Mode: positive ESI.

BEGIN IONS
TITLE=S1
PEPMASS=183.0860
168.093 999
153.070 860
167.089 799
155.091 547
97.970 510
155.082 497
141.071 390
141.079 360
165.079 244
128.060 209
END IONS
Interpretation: Best ion formula, uncertain: C6H15O6+. Some main peaks are unassigned, so the spectrum may be mixed. Retention 374 s.

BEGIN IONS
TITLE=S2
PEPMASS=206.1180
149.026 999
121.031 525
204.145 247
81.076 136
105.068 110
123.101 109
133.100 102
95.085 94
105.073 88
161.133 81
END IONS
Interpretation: Best ion formula, uncertain: C12H16NO2+. Some main peaks are unassigned, so the spectrum may be mixed. Retention 410 s.

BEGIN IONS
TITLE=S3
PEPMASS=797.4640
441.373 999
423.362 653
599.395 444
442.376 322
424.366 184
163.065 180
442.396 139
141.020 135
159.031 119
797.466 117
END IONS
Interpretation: [M+H]+ of C42H68O14; a weak lead is Soyasaponin III, CC1(C)CC(O)C2(C)CCC3(C)C(=CCC4C5(C)CCC(OC6OC(C(=O)O)C(O)C(O)C6OC6OC(CO)C(O)C(O)C6O)C(C)(CO)C5CCC43C)C2C1 or something close to it. Retention 445 s.
Peak assignments: 423.362 C30H47O+ | 441.373 C30H49O2+ | 797.466 C42H69O14+ (precursor)
Chance of each structure for C42H68O14 [M+H]+: Soyasaponin III, CC1(C)CC(O)C2(C)CCC3(C)C(=CCC4C5(C)CCC(OC6OC(C(=O)O)C(O)C(O)C6OC6OC(CO)C(O)C(O)C6O)C(C)(CO)C5CCC43C)C2C1 (0.38) | CC1(C)CC2C3=CCC4C5(C)CCC(OC6OC(C(=O)O)C(O)C(O)C6OC6OC(CO)C(O)C(O)C6O)C(C)(CO)C5CCC4(C)C3(C)CCC2(C)CC1O (0.13) | other (0.49)

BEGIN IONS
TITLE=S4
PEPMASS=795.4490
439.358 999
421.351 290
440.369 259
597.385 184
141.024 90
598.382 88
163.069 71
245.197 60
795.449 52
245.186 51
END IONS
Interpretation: [M+H]+ of C42H66O14; probably CC1(C)CC(=O)C2(C)CCC3(C)C(=CCC4C5(C)CCC(OC6OC(C(=O)O)C(O)C(O)C6OC6OC(CO)C(O)C(O)C6O)C(C)(CO)C5CCC43C)C2C1 or a near isomer. Retention 458 s.
Peak assignments: 421.351 C23H49O6+ | 439.358 C30H47O2+ | 597.385 C29H57O12+ | 795.449 C42H67O14+ (precursor)

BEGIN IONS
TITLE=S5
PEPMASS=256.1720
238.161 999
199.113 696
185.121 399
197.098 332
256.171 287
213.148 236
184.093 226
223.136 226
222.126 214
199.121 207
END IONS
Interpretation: Best ion formula, uncertain: C17H22NO+. A better scan would help confirm this. Retention 464 s.
Peak assignments: 199.113 C14H15O+ loss of C3H7N | 222.126 C16H16N+ loss of CH6O | 238.161 C17H20N+ loss of H2O | 256.171 C17H22NO+ (precursor)

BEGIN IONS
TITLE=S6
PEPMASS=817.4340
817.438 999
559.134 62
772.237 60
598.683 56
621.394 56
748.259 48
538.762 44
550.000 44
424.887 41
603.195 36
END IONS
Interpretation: The ion is C42H66NaO14+. This ion alone may not settle the call. Retention 468 s.

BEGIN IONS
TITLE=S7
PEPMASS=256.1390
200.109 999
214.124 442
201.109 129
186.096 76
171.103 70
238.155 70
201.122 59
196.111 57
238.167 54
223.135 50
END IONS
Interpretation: Probably not a sample metabolite as such: calcium adduct ion, CaC12H26NS+. Retention 509 s.

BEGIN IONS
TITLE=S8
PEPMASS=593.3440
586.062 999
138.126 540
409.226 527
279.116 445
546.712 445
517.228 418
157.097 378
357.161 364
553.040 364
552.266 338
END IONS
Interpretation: Best ion formula, uncertain: C31H54KO8+. This ion alone may not settle the call. Retention 573 s.

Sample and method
Source given for the study: cover crops
Preparation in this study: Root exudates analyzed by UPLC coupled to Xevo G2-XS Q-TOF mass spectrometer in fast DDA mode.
Material: root exudate
Data set: CoverCrop RootExudates LCMS/MS DDA
Keywords: cover crops
